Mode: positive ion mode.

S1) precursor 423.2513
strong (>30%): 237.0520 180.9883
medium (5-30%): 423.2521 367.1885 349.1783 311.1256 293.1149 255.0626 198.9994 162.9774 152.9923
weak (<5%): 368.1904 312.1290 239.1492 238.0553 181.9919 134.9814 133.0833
[M+H]+ of C20H39O7P, probably dibutyl 2-dibutoxyphosphorylbutanedioate, CCCCOC(=O)CC(C(=O)OCCCC)P(=O)(OCCCC)OCCCC. Confidence 0.76. RT = 297 s.
Possible structures for C20H39O7P [M+H]+ (probability): 76% dibutyl 2-dibutoxyphosphorylbutanedioate, CCCCOC(=O)CC(C(=O)OCCCC)P(=O)(OCCCC)OCCCC | 24% something else
Peak formulas, by exact mass: m/z 162.9774 C4H4O5P+ | m/z 180.9883 C4H6O6P+ | m/z 198.9994 C4H8O7P+ | m/z 237.0520 C8H14O6P+ (C12H26O lost) | m/z 255.0626 C8H16O7P+ (C12H24 lost) | m/z 293.1149 C12H22O6P+ (C8H18O lost) | m/z 311.1256 C12H24O7P+ (C8H16 lost) | m/z 349.1783 C16H30O6P+ (C4H10O lost) | m/z 367.1885 C16H32O7P+ (C4H8 lost) | m/z 423.2521 precursor

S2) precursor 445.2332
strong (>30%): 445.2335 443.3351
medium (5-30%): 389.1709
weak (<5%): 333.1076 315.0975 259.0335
Best ion formula, uncertain: C20H39NaO7P+. Some main peaks are unassigned, so the spectrum may be mixed. RT = 297 s

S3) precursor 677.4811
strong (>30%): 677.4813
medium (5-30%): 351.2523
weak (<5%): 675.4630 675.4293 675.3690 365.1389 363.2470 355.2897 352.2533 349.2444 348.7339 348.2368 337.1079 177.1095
C34H70NaO11+; most likely C34H70O11 as [M+Na]+. No structure assigned. Another ion of the same compound would help confirm this. Confidence 0.88. RT = 298 s.
Peak formulas, by exact mass: m/z 177.1095 C8H17O4+ | m/z 677.4813 precursor

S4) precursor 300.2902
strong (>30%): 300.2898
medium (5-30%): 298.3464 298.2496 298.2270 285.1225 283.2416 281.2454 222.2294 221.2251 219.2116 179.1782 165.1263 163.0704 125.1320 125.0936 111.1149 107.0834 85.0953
Best ion formula, uncertain: C18H38NO2+. RT = 299 s

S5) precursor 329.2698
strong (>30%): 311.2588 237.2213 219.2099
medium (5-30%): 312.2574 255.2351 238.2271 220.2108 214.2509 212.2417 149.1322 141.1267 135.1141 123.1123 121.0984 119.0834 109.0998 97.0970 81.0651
Likely the lipid MG 16:1 (C19H36O4, [M+H]+). Confidence 0.75. RT = 299 s.
Peak formulas, by exact mass: m/z 109.0998 C8H13+ | m/z 119.0834 C9H11+ | m/z 141.1267 C9H17O+ (C10H20O3 lost) | m/z 149.1322 C11H17+ (C8H20O4 lost) | m/z 219.2099 C16H27+ (C3H10O4 lost) | m/z 237.2213 C16H29O+ (C3H8O3 lost) | m/z 311.2588 C19H35O3+ (H2O lost)

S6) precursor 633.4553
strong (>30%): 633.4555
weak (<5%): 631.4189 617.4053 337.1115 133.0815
Best ion formula, uncertain: C32H66NaO10+. Another ion of the same compound would help confirm this. RT = 299 s

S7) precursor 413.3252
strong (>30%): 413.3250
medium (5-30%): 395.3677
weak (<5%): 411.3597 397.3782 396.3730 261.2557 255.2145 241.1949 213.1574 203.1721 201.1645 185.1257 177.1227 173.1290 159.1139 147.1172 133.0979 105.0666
Best ion formula, uncertain: C22H46NaO5+. Another ion of the same compound would help confirm this. RT = 302 s

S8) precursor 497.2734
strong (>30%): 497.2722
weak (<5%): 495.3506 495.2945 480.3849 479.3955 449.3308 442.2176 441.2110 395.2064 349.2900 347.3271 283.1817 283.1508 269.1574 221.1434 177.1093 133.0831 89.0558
Ion formula C24H42NaO9+; adduct and structure open. Another ion of the same compound would help confirm this. RT = 303 s

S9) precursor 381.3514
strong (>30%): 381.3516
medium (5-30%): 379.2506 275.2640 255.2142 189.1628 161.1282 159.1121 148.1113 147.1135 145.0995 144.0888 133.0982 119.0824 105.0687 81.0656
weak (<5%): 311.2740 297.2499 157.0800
Best ion formula, uncertain: C28H45+. This scan alone may not settle the call. RT = 304 s

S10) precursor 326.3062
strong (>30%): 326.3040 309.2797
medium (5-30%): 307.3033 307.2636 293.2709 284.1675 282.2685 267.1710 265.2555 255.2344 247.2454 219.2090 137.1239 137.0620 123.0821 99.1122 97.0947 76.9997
Best ion formula, uncertain: C20H40NO2+. RT = 305 s

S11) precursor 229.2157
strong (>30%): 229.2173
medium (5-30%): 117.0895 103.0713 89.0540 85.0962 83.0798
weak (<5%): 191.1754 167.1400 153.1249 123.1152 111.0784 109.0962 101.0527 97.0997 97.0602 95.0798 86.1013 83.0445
Best ion formula, uncertain: C14H29O2+. RT = 305 s

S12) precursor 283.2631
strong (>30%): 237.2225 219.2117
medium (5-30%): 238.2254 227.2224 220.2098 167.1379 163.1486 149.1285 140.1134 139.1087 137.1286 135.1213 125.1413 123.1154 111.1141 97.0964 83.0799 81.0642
Precursor loses C2H6O to 237.2225. Formula candidates: C18H35O2+ (26% of fragment height). RT = 306 s

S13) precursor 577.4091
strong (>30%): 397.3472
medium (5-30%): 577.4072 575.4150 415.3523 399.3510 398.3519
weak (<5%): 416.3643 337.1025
Best ion formula, uncertain: C34H57O7+. This scan alone may not settle the call. Confidence 0.78. RT = 307 s.
Possible structures for C34H56O7 [M+H]+ (probability): 16% CC1CCC2(CC3CC4C5CCC6CC(OC7OC(CO)C(O)C(O)C7O)CCC6(C)C5CCC4(C)C3C2C)OC1 | 10% CC(C)C(C)CCC(C)C1CCC2C3CC=C4CC(OC5OC(CO)C(O)C(O)C5O)CCC4(C)C3C(=O)CC12C | 74% something else
Peak formulas, by exact mass: m/z 397.3472 C28H45O+ (C6H12O6 lost) | m/z 415.3523 C28H47O2+ (C6H10O5 lost) | m/z 577.4072 precursor

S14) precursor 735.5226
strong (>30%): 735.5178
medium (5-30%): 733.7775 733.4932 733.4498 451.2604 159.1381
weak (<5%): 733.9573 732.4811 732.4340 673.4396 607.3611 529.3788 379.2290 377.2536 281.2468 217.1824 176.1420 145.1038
Best ion formula, uncertain: C37H76NaO12+. Another ion of the same compound would help confirm this. RT = 308 s

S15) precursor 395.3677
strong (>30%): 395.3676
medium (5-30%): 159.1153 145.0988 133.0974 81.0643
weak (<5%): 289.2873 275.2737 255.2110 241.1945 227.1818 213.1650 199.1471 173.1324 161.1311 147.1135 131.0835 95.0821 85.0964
Best ion formula, uncertain: C29H47+. RT = 309 s

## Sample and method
Organism or sample type: Homo sapiens
Acquired on: maXis
This injection: material: skin; clinical group: healthy
Data set: DrugMetabolism
Keywords: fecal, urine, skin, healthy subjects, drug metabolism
